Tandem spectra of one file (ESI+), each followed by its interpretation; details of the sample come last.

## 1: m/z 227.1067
strong (>30%): 117.0700 [C9H9+] 149.0599 [C9H9O2+ loss of C6H6] 227.1067 [C15H15O2+ (precursor)]
medium (5-30%): 91.0542 [C7H7+] 121.0650 [C8H9O+] 123.0442 [C7H7O2+] 129.0701 [C10H9+ loss of C5H6O2] 131.0858 [C10H11+ loss of C5H4O2] 135.0443 [C8H7O2+ loss of C7H8] 143.0858 [C11H11+ loss of C4H4O2] 167.0856 [C13H11+ loss of C2H4O2] 195.0805 [C14H11O+ loss of CH4O] 212.0833 [C14H12O2+•]
weak (<5%): 97.0285 [C5H5O2+] 103.0543 [C8H7+] 105.0700 [C8H9+] 118.0733 194.0728 [C14H10O+•]
-> [M+H]+ of C15H14O2; best candidate, uncertain: Pinosylvin methyl ether, COc1cc(O)cc(C=Cc2ccccc2)c1. (p = 0.65). RT 294 s.
Candidates for C15H14O2 [M+H]+, with the chance of each: Pinosylvin methyl ether, COc1cc(O)cc(C=Cc2ccccc2)c1 0.65; C=C1C(OC)=CC(=O)C1C=Cc1ccccc1 0.04; 5-methoxy-2-[(E)-2-phenylethenyl]phenol, COc1ccc(C=Cc2ccccc2)c(O)c1 0.03; something else 0.28

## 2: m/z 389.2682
strong (>30%): 126.0221 145.1014 [C11H13+] 147.1170 [C11H15+] 149.0235 [C8H5O3+] 159.1169 [C12H15+] 309.2567 [C23H33+ loss of CH4O4] 325.2521 [C23H33O+ loss of CH2O2 + H2O] 353.2473 [C24H33O2+ loss of 2 H2O] 355.2631 371.2580 [C24H35O3+ loss of H2O] 373.2737
medium (5-30%): 81.0700 [C6H9+] 107.0856 [C8H11+] 149.0962 [C10H13O+] 199.1484 [C15H19+] 213.1640 [C16H21+] 326.2556 337.2517
-> Ion formula C24H37O4+; adduct and structure open. (p = 1.00). RT 296 s.

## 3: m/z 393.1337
strong (>30%): 107.0492 [C7H7O+] 179.0340 [C9H7O4+] 195.0655 [C10H11O4+] 197.0448 [C9H9O5+] 287.0908 [C16H15O5+] 299.0906 [C17H15O5+ loss of C6H6O]
medium (5-30%): 147.0442 [C9H7O2+] 153.0547 [C8H9O3+] 167.0339 [C8H7O4+] 180.0374 183.0653 [C9H11O4+] 198.0482 205.0497 [C11H9O4+] 288.0941 289.1064 [C16H17O5+] 300.0940 301.1062 [C17H17O5+ loss of C6H4O]
weak (<5%): 149.0234 [C8H5O3+]
-> [M+H]+ of C23H20O6; a weak lead is methylphelligrin A, COc1cc2c(c(O)c1Cc1ccccc1O)C(=O)CC(c1ccc(O)cc1)O2 or something close to it. (p = 0.51). RT 296 s.
Candidates for C23H20O6 [M+H]+, with the chance of each: COc1cc(O)c(Cc2ccccc2O)c(O)c1C(=O)C=Cc1ccc(O)cc1 0.17; methylphelligrin A, COc1cc2c(c(O)c1Cc1ccccc1O)C(=O)CC(c1ccc(O)cc1)O2 0.14; Methylphelligrin B, COc1cc(O)c2c(c1Cc1ccccc1O)OC(c1ccc(O)cc1)CC2=O 0.11; COc1cc(O)c(Cc2ccccc2O)c2c1C(=O)CC(c1ccc(O)cc1)O2 (in silico) 0.10; something else 0.48

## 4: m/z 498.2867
strong (>30%): 87.0441 [C4H7O2+] 126.0222 [C2H8NO3S+] 165.0912 [C10H13O2+]
medium (5-30%): 166.0945 179.0340 [C9H7O4+] 191.0341 [C10H7O4+] 197.0447 [C9H9O5+] 208.0670 209.0449 [C10H9O5+] 209.1335 [C16H17+] 227.1433 [C16H19O+] 285.0752 299.0906 311.0905 337.2523 [C24H33O+] 405.1335 462.2676 [C26H40NO4S+ loss of 2 H2O] 464.2842
-> Likely formula C26H43NO6S ([M+H]+, ion C26H44NO6S+). This scan alone may not settle the call. (p = 0.78). RT 297 s.
Candidates for C26H43NO6S [M+H]+, with the chance of each: Cc1c(C)c2c(c(C)c1O)CCC(C)(CCCC(C)CCCC(C)C(=O)NCCS(=O)(=O)O)O2 (in silico) 0.12; something else 0.88

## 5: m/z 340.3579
strong (>30%): 340.3574 [C22H46NO+ (precursor)]
weak (<5%): 57.0707 [C4H9+] 69.0707 [C5H9+] 71.0864 [C5H11+] 81.0700 [C6H9+] 83.0863 [C6H11+] 93.0707 [C7H9+] 95.0857 [C7H11+] 105.0711 107.0855 [C8H11+] 109.1018 [C8H13+] 121.1026 131.0873 186.2217 [C12H28N+] 200.2010 [C12H26NO+] 282.1021 321.2622 322.2607
-> Ion formula C22H46NO+; adduct and structure open. May be an in-source fragment. (p = 0.92). RT 298 s.

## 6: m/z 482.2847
strong (>30%): 184.0735 [C5H15NO4P+]
medium (5-30%): 86.0965 [C5H12N+] 90.0550 [C3H8NO2+] 104.1070 [C5H14NO+] 126.0221 149.0962 [C10H13O+] 185.0771 464.2794 [C22H43NO7P+ loss of H2O]
weak (<5%): 60.0812 81.0700 124.9999 [C2H6O4P+] 161.1326 201.1638 208.0639 299.2572 339.2679
-> Likely the lipid PC 14:0 (C22H44NO8P, [M+H]+). (p = 0.77). RT 299 s.

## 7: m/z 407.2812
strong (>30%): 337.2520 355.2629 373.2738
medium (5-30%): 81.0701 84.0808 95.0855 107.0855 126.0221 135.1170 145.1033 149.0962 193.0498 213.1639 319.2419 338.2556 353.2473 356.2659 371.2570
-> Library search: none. No confident formula. Fragments with one fitting formula: 135.1170 C10H15+, 107.0855 C8H11+, 95.0855 C7H11+, 84.0808 C5H10N+, 81.0701 C6H9+. RT 300 s.

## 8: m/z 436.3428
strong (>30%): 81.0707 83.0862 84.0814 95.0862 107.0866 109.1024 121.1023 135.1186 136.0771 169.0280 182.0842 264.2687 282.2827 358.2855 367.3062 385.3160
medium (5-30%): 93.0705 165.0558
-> Ion formula probably C26H46NO4+. This scan alone may not settle the call. RT 303 s.

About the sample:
Organism or sample type: Mus musculus
Mass spectrometer: Q-Exactive
Preparation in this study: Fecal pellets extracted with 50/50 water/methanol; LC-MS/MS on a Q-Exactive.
Dose: 6 weeks
Treatment: room air control
Time: collection 3
Extract: 50/50 water/methanol
Cage: 7
Medium: high-fat diet
Latitude and longitude as deposited: 32.84 N, 117.26 W
Material: feces
Genotype: LDLR knockout
Setting: On counter
Data set: Mouse Fecal Metabolites
Repository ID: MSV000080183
